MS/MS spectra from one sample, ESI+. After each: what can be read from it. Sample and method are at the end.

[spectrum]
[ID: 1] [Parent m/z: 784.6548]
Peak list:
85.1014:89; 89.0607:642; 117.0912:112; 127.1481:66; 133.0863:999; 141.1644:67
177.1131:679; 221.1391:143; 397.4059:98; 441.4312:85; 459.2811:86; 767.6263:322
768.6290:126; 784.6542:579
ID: Precursor loses NH3 to 767.6263. Low-mass fragments fit 141.1644 C10H21+, 127.1481 C9H19+, 89.0607 C4H9O2+, 85.1014 C6H13+. Possible markers: 89.0607 (polyethylene glycol unit). Retention time: 10.5 min.

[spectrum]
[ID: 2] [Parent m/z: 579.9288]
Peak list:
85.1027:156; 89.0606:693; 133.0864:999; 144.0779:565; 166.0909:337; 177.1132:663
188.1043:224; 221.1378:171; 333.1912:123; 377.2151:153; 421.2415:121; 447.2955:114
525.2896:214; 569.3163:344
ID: Low-mass fragments fit 89.0606 C4H9O2+, 85.1027 C6H13+. Possible markers: 89.0606 (polyethylene glycol unit). Retention time: 10.4 min.

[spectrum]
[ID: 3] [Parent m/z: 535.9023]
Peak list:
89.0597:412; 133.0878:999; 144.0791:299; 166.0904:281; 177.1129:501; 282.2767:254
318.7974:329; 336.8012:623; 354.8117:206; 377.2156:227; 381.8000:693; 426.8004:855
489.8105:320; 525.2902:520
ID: Likely inorganic or metal-containing ion. Retention time: 10.4 min.

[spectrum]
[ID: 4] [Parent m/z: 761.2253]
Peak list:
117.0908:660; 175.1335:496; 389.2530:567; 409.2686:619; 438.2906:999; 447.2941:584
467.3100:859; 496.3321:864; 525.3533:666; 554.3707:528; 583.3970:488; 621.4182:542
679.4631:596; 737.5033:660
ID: Unknown. Retention time: 10.9 min.

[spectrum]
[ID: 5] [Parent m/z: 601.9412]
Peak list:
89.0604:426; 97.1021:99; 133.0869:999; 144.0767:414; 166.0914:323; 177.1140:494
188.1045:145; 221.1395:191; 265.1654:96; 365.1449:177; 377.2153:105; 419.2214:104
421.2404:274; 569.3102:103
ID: Low-mass fragments fit 97.1021 C7H13+, 89.0604 C4H9O2+. Possible markers: 89.0604 (polyethylene glycol unit). Retention time: 10.4 min.

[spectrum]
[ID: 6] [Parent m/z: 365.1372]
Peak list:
105.0344:62 C7H5O+; 243.1033:106 C15H15O3+; 365.1383:999 precursor
ID: Best ion formula, uncertain: C20H22NaO5+. Retention time: 10.9 min.
Candidates for C20H22O5 [M+Na]+, with the chance of each: Di(propylene glycol) dibenzoate, CC(COCC(C)OC(=O)c1ccccc1)OC(=O)c1ccccc1: 0.29 | 2-(2-benzoyloxypropoxy)propyl benzoate, CC(COC(=O)c1ccccc1)OCC(C)OC(=O)c1ccccc1: 0.09 | 3-(3-benzoyloxypropoxy)propyl benzoate, O=C(OCCCOCCCOC(=O)c1ccccc1)c1ccccc1: 0.06 | [2-(benzoyloxymethyl)-2-(hydroxymethyl)butyl] benzoate, CCC(CO)(COC(=O)c1ccccc1)COC(=O)c1ccccc1: 0.05 | something else: 0.51

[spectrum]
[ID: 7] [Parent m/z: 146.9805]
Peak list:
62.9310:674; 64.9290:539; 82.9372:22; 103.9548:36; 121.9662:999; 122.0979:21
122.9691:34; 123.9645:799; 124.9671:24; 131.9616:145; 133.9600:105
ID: Likely inorganic or metal-containing ion. Retention time: 12.2 min.

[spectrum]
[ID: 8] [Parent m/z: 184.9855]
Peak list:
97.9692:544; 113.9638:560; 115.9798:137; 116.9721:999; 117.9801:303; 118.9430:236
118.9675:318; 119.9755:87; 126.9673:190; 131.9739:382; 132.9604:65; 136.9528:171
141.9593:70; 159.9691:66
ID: Likely inorganic or metal-containing ion. Retention time: 12.2 min.

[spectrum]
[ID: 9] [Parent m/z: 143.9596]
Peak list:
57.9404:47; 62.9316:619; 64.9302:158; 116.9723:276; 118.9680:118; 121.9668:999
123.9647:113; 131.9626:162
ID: Likely inorganic or metal-containing ion. Retention time: 10.7 min.

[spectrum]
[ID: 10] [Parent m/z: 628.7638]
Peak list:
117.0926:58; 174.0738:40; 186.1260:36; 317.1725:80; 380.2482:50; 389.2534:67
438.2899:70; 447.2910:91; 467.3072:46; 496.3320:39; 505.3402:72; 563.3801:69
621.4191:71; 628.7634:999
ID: Low-mass fragments fit 117.0926 C6H13O2+. Retention time: 10.7 min.

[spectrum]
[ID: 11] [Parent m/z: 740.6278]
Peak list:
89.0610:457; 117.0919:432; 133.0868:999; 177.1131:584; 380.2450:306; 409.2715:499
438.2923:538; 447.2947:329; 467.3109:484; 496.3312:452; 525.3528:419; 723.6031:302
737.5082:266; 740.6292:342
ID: The ion is C40H86NO10+. A better scan would help confirm this. Much of the strong signal is not assigned to this ion. Retention time: 10.6 min.

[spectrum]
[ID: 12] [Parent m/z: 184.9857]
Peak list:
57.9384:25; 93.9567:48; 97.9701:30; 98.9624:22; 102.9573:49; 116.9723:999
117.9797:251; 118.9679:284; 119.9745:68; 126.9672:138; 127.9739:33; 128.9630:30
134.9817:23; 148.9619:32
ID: Likely inorganic or metal-containing ion. Retention time: 11.5 min.

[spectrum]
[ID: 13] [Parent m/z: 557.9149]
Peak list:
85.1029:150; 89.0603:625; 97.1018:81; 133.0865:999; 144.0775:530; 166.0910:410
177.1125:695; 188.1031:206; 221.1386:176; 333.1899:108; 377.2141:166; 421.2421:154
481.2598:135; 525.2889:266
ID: Low-mass fragments fit 97.1018 C7H13+, 89.0603 C4H9O2+, 85.1029 C6H13+. Possible markers: 89.0603 (polyethylene glycol unit). Retention time: 10.4 min.

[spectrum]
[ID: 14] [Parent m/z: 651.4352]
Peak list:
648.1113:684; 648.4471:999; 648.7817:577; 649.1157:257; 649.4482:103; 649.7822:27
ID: Best ion formula, uncertain: C35H65NaO7P+. This ion alone may not settle the call. Much of the strong signal is not assigned to this ion. Retention time: 11.1 min.

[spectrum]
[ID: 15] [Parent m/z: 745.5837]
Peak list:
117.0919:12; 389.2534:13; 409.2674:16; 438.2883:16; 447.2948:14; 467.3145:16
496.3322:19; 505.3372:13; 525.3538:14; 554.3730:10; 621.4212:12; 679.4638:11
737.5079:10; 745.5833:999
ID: The ion is C40H82NaO10+. This ion alone may not settle the call. Retention time: 10.5 min.

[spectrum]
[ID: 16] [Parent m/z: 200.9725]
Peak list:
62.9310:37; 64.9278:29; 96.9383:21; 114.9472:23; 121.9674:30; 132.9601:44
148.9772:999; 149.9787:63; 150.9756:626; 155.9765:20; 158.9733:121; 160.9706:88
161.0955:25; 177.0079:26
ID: Likely inorganic or metal-containing ion. Retention time: 12.2 min.

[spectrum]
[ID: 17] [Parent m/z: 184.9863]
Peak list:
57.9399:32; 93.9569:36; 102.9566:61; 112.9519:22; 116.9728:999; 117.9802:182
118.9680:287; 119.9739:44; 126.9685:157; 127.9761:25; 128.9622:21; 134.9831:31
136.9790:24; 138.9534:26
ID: Likely inorganic or metal-containing ion. Retention time: 10.5 min.

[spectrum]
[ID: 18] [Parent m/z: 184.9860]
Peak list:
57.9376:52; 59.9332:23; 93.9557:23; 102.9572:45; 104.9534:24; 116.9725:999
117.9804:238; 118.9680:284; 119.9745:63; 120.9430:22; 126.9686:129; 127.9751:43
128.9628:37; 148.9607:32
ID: Likely inorganic or metal-containing ion. Retention time: 11.0 min.

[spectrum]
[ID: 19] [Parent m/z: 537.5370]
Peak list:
281.2964:149 C18H37N2+; 282.2803:999 C18H36NO+; 283.2824:176; 299.3068:208 C18H39N2O+; 300.3096:42; 336.8027:46
381.8012:46; 426.7982:49; 537.5380:41 precursor
ID: [M+H]+ of C34H68N2O2; a weak lead is N-[2-(hexadecanoylamino)ethyl]hexadecanamide, CCCCCCCCCCCCCCCC(=O)NCCNC(=O)CCCCCCCCCCCCCCC or something close to it. Class: Fatty Acyls. A better scan would help confirm this. Retention time: 11.3 min.
Candidates for C34H68N2O2 [M+H]+, with the chance of each: N-[2-(hexadecanoylamino)ethyl]hexadecanamide, CCCCCCCCCCCCCCCC(=O)NCCNC(=O)CCCCCCCCCCCCCCC: 0.53 | something else: 0.47

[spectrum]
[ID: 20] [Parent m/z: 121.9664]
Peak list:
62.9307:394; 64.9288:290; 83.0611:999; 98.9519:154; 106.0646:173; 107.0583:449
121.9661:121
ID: Likely inorganic or metal-containing ion. A better scan would help confirm this. Retention time: 12.2 min.

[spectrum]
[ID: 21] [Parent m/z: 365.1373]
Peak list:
105.0352:46 C7H5O+; 243.0995:68 C13H16NaO3+; 261.1150:46 C15H17O4+; 349.1957:43; 365.1382:999 precursor
ID: Best ion formula, uncertain: C20H22NaO5+. Retention time: 10.4 min.

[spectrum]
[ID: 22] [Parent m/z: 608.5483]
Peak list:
89.0606:639; 117.0912:230 C6H13O2+; 133.0860:999; 174.0729:169; 175.1331:160 C9H19O3+; 177.1133:562
283.1769:244 C12H27O7+; 380.2525:163; 389.2522:245; 409.2668:212; 447.2948:277; 505.3363:290
563.3788:221; 591.5245:275 C34H71O7+ (loss of NH3)
ID: Best ion formula, uncertain: C34H74NO7+. Retention time: 10.6 min.
Candidates for C34H70O7 [M+NH4]+, with the chance of each: CCCCCCCCCCCCCCCCCCCCCCOCCOCCOCCOCCOCCOCCO (in silico): 0.15 | something else: 0.85

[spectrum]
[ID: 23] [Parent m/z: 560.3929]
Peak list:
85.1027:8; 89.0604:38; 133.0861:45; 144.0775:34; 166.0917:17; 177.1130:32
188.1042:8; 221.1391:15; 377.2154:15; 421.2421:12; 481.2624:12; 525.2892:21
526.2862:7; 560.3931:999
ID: Low-mass fragments fit 89.0604 C4H9O2+, 85.1027 C6H13+. Possible markers: 89.0604 (polyethylene glycol unit). Tentative formulas, best first: C28H54N3O8+ (69% of fragment height). Retention time: 10.4 min.

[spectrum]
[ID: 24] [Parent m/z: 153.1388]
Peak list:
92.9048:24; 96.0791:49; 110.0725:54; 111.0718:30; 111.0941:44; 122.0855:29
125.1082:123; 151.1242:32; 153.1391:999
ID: The ion is C9H17N2+. A better scan would help confirm this. Retention time: 12.1 min.

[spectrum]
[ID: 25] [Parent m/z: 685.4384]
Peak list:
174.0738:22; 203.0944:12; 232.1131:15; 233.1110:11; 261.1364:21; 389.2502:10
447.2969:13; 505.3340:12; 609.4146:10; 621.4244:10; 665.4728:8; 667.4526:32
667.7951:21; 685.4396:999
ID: The ion is C42H63NaO4P+. This ion alone may not settle the call. Retention time: 11.4 min.

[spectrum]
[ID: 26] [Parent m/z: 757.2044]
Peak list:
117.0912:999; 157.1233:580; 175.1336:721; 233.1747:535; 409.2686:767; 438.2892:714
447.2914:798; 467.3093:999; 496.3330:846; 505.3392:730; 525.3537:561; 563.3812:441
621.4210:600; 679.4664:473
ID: Not annotated. Retention time: 10.9 min.

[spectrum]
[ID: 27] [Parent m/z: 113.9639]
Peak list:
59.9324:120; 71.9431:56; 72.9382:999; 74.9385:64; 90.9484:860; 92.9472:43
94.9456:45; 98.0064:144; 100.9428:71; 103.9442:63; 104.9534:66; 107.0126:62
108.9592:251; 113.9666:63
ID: Likely inorganic or metal-containing ion. Retention time: 12.2 min.

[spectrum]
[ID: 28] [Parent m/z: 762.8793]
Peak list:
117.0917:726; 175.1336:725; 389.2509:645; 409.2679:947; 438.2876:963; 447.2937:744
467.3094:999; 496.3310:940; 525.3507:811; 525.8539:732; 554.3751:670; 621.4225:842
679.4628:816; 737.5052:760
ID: Unassigned. Retention time: 10.8 min.

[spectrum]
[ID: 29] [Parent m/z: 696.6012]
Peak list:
85.1023:71 C6H13+; 89.0605:551; 117.0932:66; 127.1487:81 C9H19+; 133.0863:999; 177.1131:468
178.1154:60; 221.1404:81; 371.2295:175 C16H35O9+; 397.4056:75; 441.4304:59; 679.5732:276 C38H79O9+ (loss of NH3)
680.5767:127; 696.6033:183 precursor
ID: C38H82NO9+; most likely C38H78O9 as [M+NH4]+. No structure assigned. Class: Organooxygen compounds. Retention time: 10.6 min.
Candidates for C38H78O9 [M+NH4]+, with the chance of each: CCCCCCCCCCCCCCCCCCCCCCOCCOCCOCCOCCOCCOCCOCCOCCO (in silico): 0.17 | something else: 0.83

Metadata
Organism or sample type: Homo sapiens
MS platform: maXis
Preparation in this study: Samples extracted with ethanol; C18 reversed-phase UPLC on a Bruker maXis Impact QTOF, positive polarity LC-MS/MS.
Clinical group: healthy late preterm infant
Method: C18 RP-UPLC maXis Impact positive mode
Material: oral cavity swab
Repository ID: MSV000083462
